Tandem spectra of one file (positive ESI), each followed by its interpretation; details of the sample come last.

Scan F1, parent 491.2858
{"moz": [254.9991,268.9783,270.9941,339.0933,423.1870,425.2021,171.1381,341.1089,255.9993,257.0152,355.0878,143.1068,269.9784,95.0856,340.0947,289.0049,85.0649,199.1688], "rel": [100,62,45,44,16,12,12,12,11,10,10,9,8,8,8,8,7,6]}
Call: By mass alone: 171.1381 C10H19O2+, 143.1068 C8H15O2+, 95.0856 C7H11+, 85.0649 C5H9O+. Elutes at 180 s.

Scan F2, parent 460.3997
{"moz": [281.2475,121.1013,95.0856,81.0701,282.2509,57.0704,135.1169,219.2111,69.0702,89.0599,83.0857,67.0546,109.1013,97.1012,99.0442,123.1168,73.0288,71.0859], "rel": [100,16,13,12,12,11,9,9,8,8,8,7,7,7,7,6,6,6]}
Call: The ion is C26H54NO5+. Another ion of the same compound would help confirm this. Much of the strong signal is not assigned to this ion. Elutes at 179 s.

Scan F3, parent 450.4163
{"moz": [71.0859,57.0704,85.1014,59.0497,81.0700,95.0855,117.0913,69.0704,89.0600,121.1010,83.0859,109.1017,67.0548,183.2104,113.1329,111.0806,107.0857,135.1173], "rel": [100,96,60,54,26,22,20,17,15,10,10,10,9,7,6,6,6,6], "annotation": ["C5H11+","C4H9+","C6H13+","C3H7O+","C6H9+","C7H11+","C6H13O2+","C5H9+","","C9H13+","C6H11+","C8H13+","C5H7+","C13H27+","C8H17+","C7H11O+","C8H11+","C10H15+"]}
Call: C25H56NO5+; most likely C25H52O5 as [M+NH4]+. No structure assigned. Elutes at 180 s.
Candidates for C25H52O5 [M+NH4]+, with the chance of each: CCCCCCCCCCCCCOCC(C)OCC(C)OCC(C)OCC(C)O (in silico): 19% | not listed: 81%

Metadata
MS platform: Q Exactive
Run type: blank
Data set: ABX 3D Mouse Plates 22-28
Keywords: 3DMouse
